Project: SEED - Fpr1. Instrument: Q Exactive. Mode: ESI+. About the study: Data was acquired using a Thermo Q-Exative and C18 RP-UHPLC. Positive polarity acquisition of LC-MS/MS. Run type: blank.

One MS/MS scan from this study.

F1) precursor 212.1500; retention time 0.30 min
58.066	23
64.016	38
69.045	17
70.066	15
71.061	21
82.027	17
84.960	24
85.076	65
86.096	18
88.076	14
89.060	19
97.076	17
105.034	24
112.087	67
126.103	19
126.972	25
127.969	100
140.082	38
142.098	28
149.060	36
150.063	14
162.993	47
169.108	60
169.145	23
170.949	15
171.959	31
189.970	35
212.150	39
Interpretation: Neutral losses: HNCO to 169.145.
